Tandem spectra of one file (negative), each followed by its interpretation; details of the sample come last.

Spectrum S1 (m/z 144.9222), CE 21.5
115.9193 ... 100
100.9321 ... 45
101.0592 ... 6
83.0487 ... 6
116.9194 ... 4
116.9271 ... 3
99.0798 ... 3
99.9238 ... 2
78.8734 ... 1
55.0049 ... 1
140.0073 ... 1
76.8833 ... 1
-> Reads as inorganic or metal-containing ion. (p = 0.80). Retention 33.2 min.

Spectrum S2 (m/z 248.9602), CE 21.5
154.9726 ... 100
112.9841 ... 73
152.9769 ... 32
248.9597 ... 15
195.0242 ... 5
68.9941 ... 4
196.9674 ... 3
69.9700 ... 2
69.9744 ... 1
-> Reads as inorganic or metal-containing ion. (p = 0.80). Retention 33.2 min.

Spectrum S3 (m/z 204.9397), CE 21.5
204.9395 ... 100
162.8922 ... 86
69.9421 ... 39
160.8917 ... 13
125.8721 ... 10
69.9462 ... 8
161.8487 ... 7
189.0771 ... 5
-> Reads as inorganic or metal-containing ion. (p = 0.80). Retention 33.2 min.

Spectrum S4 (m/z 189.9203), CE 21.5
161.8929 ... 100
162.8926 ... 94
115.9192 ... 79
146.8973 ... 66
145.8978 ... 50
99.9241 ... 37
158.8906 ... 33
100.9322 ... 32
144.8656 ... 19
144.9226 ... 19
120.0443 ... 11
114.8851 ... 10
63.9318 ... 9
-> Reads as inorganic or metal-containing ion. (p = 0.80). Retention 33.2 min.

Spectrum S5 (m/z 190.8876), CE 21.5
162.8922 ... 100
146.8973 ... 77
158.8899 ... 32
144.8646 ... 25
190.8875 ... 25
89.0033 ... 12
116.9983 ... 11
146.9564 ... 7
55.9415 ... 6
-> Reads as inorganic or metal-containing ion. (p = 0.80). Retention 33.2 min.

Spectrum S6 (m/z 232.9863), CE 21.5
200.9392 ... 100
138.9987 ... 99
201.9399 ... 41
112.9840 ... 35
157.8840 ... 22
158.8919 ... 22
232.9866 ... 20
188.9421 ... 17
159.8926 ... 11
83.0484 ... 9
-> Reads as inorganic or metal-containing ion. (p = 0.80) The spectrum may be mixed. Retention 33.2 min.

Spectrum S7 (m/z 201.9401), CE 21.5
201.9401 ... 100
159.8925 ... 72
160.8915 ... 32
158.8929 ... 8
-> Reads as inorganic or metal-containing ion. (p = 0.80). Retention 33.2 min.

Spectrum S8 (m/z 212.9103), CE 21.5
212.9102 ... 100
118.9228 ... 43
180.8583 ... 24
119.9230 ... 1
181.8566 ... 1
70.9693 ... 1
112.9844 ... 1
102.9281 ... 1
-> Reads as inorganic or metal-containing ion. (p = 0.80). Retention 33.2 min.

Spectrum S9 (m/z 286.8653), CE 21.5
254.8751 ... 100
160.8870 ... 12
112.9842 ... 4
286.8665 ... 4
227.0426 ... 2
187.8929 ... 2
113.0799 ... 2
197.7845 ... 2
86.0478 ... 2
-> Reads as inorganic or metal-containing ion. A better scan would help confirm this. (p = 0.78). Retention 33.2 min.

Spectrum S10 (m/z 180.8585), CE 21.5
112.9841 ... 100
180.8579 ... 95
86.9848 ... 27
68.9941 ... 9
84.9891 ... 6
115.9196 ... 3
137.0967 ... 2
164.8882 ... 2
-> Reads as inorganic or metal-containing ion. (p = 0.80) The spectrum may be mixed. Retention 33.2 min.

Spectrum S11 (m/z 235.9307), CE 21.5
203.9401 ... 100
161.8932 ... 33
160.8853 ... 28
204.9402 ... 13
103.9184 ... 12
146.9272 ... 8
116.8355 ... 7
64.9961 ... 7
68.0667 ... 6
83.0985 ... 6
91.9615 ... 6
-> Reads as inorganic or metal-containing ion. (p = 0.80). Retention 33.2 min.

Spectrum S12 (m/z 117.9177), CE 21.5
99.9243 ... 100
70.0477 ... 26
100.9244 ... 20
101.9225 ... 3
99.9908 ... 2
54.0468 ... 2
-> Reads as inorganic or metal-containing ion. A better scan would help confirm this. (p = 0.78) The spectrum may be mixed. Retention 33.2 min.

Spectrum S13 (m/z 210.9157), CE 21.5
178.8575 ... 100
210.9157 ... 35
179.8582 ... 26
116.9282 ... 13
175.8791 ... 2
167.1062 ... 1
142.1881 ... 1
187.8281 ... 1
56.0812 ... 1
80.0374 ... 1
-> Reads as inorganic or metal-containing ion. (p = 0.80) The spectrum may be mixed. Retention 33.2 min.

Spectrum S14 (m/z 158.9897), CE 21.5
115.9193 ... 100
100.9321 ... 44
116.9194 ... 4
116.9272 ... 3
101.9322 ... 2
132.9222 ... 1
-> Reads as inorganic or metal-containing ion. (p = 0.80) The spectrum may be mixed. Retention 33.2 min.

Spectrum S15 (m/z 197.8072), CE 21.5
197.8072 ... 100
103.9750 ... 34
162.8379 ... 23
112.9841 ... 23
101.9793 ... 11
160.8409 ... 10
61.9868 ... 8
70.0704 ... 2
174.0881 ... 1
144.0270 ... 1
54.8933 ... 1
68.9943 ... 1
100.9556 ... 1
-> Reads as inorganic or metal-containing ion. (p = 0.80) The spectrum may be mixed. Retention 33.2 min.

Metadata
Source: Solanum lycopersicum
Acquired on: Thermo Q Exactive Plus Orbitrap
Preparation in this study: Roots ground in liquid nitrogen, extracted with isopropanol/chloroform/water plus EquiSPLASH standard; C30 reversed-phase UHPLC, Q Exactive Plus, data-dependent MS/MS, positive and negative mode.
This injection: strain: Moneymaker; method: C30 reversed phase, negative mode; extract: isopropanol/chloroform/methanol lipid extraction; treatment: control (no waterlogging); material: roots
Project: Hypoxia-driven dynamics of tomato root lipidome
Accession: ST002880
